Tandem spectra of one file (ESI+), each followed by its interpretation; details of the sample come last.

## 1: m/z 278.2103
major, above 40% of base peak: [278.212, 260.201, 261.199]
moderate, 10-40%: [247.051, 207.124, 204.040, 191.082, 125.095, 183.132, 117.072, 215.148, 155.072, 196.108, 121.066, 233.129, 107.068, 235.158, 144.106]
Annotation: Ion formula probably C17H28NO2+. Much of the strong signal is not assigned to this ion. Retention 197 s.

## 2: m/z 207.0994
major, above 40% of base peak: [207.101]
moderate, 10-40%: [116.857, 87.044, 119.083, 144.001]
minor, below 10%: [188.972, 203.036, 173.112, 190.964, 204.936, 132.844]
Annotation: Composition C10H16NaO3+; not identified further. Another ion of the same compound would help confirm this. Retention 199 s.

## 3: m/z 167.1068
major, above 40% of base peak: [167.107 [C10H15O2+ precursor]]
moderate, 10-40%: [109.065 [C7H9O+ (loss of C3H6O)], 121.100 [C9H13+ (loss of CH2O2)], 139.111 [C9H15O+ (loss of CO)], 149.097 [C10H13O+ (loss of H2O)], 107.086 [C8H11+ (loss of C2H4O2)], 97.069, 123.089, 147.877, 150.105, 105.070 [C8H9+ (loss of C2H6O2)], 108.087, 105.946, 89.060, 93.069 [C7H9+ (loss of C3H6O2)], 149.030, 151.095, 124.118]
Annotation: C10H15O2+; most likely C10H14O2 as [M+H]+. No structure assigned. Retention 199 s.
Structure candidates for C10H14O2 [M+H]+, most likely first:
Camphorquinone, CC12CCC(C(=O)C1=O)C2(C)C, p=0.31
2,2-dimethyl-3-oxobicyclo[2.2.1]heptane-1-carbaldehyde, CC1(C)C(=O)C2CCC1(C=O)C2, p=0.16
11-oxatricyclo[4.4.1.01,6]undecan-2-one, O=C1CCCC23CCCCC12O3, p=0.10
2-methyl-5-(1-oxopropan-2-yl)cyclopent-2-ene-1-carbaldehyde, CC1=CCC(C(C)C=O)C1C=O, p=0.04
3-[(Z)-4-methylpent-2-enyl]-2H-furan-5-one, CC(C)C=CCC1=CC(=O)OC1, p=0.03
something else, p=0.36

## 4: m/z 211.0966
major, above 40% of base peak: [149.060 [C9H9O2+ from *CCOC(=O)c1ccccc1]]
moderate, 10-40%: [105.033 [C7H5O+ benzoyl], 150.064, 195.125, 211.099, 193.145]
minor, below 10%: [150.095, 177.129, 193.099, 86.001, 151.983, 106.042, 176.107, 106.848, 149.844, 124.962, 149.144, 117.960]
Annotation: Likely 2-(2-Hydroxyethoxy)ethyl benzoate, O=C(OCCOCCO)c1ccccc1 (C11H14O4, [M+H]+). Class: Benzene and substituted derivatives. This scan alone may not settle the call. Retention 205 s.
Structure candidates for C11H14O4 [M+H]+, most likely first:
2-(2-Hydroxyethoxy)ethyl benzoate, O=C(OCCOCCO)c1ccccc1, p=0.77
something else, p=0.23

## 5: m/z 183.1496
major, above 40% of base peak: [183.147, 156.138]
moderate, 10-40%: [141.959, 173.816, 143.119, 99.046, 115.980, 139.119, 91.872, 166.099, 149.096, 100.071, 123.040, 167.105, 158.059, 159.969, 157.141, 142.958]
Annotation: Composition C10H19N2O+; not identified further. This scan alone may not settle the call. Much of the strong signal is not assigned to this ion. Retention 202 s.

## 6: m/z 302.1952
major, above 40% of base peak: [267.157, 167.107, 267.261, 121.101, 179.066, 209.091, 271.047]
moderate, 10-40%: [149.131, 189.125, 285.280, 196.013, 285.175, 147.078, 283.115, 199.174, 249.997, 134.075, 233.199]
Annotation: Ion formula probably C15H28NO5+. This scan alone may not settle the call. Much of the strong signal is not assigned to this ion. Retention 197 s.

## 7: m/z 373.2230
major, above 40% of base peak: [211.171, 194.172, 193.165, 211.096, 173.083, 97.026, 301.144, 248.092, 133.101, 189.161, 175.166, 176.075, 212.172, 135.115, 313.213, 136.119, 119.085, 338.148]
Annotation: Composition C19H33O7+; not identified further. This scan alone may not settle the call. Much of the strong signal is not assigned to this ion. Retention 195 s.

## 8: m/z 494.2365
major, above 40% of base peak: [295.143, 107.049 [C7H7O+], 313.139, 301.100, 149.110, 297.150 [C19H21O3+], 475.227, 315.156 [C19H23O4+], 213.086, 303.090, 133.062, 351.202 [C16H31O8+], 353.120 [C17H21O8+]]
moderate, 10-40%: [297.190 [C13H29O7+], 359.062, 237.080, 225.081, 248.064]
Annotation: Composition C25H36NO9+; not identified further. This scan alone may not settle the call. Retention 202 s.

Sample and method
Species: Homo sapiens
MS platform: maXis
Treatment: personal products resumed
Time: week 8
Clinical group: healthy
Method: C18 positive ESI, maXis Q-TOF
Material: skin swab, Armpit
Data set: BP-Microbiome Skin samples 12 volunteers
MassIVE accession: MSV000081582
